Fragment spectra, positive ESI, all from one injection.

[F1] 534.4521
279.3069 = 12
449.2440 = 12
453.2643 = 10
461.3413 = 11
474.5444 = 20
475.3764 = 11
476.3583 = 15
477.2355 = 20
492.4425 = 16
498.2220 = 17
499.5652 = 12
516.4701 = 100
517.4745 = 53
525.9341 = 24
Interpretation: Tentative composition C33H60NO4+. RT 81.6 min.

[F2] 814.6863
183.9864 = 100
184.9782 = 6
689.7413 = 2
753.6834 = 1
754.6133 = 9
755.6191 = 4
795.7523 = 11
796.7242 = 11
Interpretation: Tentative composition C47H94N2O6P+. The selected precursor is its M+1 isotope peak. RT 62.1 min.

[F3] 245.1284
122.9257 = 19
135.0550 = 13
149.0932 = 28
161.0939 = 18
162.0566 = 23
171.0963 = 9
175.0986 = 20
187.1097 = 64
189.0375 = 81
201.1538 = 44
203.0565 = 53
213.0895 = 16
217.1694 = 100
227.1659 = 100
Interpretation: Tentative composition C14H17N2O2+. Some main peaks are unassigned, so the spectrum may be mixed. RT 8.2 min.

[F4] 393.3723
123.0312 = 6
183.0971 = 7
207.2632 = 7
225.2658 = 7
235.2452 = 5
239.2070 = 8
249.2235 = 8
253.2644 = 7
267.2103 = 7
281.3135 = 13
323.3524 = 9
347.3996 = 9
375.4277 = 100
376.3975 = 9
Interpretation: Tentative composition C26H49O2+. A better scan would help confirm this. Some main peaks are unassigned, so the spectrum may be mixed. RT 44.7 min.

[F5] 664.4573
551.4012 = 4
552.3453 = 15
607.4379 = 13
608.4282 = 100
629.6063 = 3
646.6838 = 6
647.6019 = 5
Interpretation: Tentative composition C42H64O4P+. The selected precursor is its M+1 isotope peak. RT 61.9 min.

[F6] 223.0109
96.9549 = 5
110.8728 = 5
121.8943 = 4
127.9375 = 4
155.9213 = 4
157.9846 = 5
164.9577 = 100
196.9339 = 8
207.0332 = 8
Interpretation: Tentative formulas, best first: C8H7N4S2+ 0.28. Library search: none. RT 1.8 min.

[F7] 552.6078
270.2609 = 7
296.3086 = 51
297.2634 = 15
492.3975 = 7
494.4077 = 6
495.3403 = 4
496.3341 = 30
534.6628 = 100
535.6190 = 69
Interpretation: Reads as inorganic or metal-containing ion. A better scan would help confirm this. RT 74.9 min.

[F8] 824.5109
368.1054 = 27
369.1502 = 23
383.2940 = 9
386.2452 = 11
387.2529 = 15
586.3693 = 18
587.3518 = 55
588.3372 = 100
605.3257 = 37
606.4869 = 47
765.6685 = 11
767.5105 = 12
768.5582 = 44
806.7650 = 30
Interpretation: Tentative composition C48H69N3NaO7+. The selected precursor is its M+2 isotope peak. RT 42.5 min.

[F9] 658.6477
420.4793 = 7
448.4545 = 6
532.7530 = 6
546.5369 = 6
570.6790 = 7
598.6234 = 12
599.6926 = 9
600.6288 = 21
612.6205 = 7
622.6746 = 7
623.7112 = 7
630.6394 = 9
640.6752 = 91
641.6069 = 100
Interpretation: Reads as inorganic or metal-containing ion. RT 67.2 min.

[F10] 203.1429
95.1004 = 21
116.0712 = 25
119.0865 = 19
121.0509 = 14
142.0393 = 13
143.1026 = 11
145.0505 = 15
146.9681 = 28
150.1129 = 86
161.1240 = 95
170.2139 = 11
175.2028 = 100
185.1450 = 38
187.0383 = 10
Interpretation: Formula: undetermined. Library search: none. RT 45.7 min.

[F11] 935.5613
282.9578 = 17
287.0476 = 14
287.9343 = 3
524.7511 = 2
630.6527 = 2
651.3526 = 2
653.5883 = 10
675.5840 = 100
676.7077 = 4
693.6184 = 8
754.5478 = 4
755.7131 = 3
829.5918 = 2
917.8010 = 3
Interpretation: Likely the lipid PI 40:5 (C49H85O13P, [M+Na]+). A better scan would help confirm this. RT 52.0 min.
Peaks:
- 653.5883 C44H77O3+

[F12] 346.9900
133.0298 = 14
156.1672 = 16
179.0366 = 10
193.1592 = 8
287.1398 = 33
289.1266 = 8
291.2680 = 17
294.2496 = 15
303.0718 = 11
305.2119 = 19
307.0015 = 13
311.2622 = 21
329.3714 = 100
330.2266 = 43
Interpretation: Tentative composition C6H14NaO11P2+. Some main peaks are unassigned, so the spectrum may be mixed. RT 78.7 min.

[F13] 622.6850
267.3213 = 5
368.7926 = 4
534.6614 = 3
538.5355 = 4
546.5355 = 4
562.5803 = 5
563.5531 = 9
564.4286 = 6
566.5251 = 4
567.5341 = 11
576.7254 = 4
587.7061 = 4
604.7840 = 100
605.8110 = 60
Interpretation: Reads as inorganic or metal-containing ion. RT 76.4 min.

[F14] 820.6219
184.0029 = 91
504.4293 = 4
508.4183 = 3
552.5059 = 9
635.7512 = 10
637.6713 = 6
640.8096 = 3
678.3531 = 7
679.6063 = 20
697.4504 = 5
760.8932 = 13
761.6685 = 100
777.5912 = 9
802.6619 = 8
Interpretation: Tentative composition C48H87NO7P+. Some main peaks are unassigned, so the spectrum may be mixed. RT 59.5 min.

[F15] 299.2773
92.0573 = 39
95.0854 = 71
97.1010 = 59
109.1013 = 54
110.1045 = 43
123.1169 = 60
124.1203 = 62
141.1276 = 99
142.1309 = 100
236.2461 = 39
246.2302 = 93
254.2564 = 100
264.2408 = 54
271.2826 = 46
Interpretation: Tentative composition C18H36NO2+. The selected precursor is its M+1 isotope peak. RT 15.1 min.

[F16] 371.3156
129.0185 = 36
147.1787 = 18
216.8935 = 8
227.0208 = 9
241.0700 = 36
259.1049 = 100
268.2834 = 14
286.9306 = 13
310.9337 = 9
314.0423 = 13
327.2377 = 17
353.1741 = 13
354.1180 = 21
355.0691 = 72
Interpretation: Tentative composition C22H43O4+. Some main peaks are unassigned, so the spectrum may be mixed. RT 0.9 min.

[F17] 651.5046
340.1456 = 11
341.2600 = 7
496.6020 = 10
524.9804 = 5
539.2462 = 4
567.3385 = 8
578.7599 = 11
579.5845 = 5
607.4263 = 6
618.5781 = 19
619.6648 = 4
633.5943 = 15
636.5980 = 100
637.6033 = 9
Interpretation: Reads as inorganic or metal-containing ion. RT 35.2 min.

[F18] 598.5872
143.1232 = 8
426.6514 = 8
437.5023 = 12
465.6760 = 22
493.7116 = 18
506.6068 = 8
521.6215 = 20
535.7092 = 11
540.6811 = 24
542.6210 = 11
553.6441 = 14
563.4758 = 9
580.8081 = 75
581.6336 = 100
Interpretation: Reads as inorganic or metal-containing ion. RT 57.1 min.

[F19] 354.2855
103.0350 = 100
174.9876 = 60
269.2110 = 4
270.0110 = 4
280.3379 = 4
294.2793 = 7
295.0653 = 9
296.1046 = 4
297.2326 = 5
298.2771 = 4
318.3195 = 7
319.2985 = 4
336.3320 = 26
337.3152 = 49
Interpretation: Tentative composition C17H40NO6+. This spectrum alone may not be enough to confirm it. Some main peaks are unassigned, so the spectrum may be mixed. RT 78.9 min.

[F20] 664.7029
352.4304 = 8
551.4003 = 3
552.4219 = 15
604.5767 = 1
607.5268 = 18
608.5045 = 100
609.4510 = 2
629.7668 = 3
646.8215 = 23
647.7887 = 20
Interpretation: Reads as inorganic or metal-containing ion. RT 71.0 min.

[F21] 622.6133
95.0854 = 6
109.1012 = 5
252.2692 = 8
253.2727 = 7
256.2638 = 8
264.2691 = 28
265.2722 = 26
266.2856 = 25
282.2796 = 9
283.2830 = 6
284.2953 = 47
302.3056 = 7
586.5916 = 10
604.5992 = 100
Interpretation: The ion is C40H80NO3+. RT 62.6 min.

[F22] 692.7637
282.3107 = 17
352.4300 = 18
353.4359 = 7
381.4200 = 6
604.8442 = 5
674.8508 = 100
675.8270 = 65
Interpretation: Reads as inorganic or metal-containing ion. RT 74.9 min.

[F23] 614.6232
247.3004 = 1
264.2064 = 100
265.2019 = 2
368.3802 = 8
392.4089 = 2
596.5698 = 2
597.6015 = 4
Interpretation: Tentative composition C42H80NO+. This ion alone may not settle the call. Some main peaks are unassigned, so the spectrum may be mixed. RT 65.7 min.

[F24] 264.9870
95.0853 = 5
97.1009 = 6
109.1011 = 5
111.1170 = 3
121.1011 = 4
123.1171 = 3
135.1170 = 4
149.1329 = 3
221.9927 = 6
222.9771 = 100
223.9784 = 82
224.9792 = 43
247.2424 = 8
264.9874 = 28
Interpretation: Precursor loses C2H2O to 222.9771. Formula: undetermined. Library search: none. RT 75.0 min.

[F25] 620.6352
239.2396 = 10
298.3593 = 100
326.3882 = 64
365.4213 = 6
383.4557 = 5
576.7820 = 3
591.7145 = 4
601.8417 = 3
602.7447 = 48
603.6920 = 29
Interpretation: The ion is C41H82NO2+. A better scan would help confirm this. RT 70.8 min.

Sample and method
Source: Homo sapiens
MS platform: LTQ Orbitrap Velos
Treatment: icMERS-CoV infection
Material: Calu-3 2B4 cells
Time: 18 hours
Method: lipidomics, positive mode
Dataset: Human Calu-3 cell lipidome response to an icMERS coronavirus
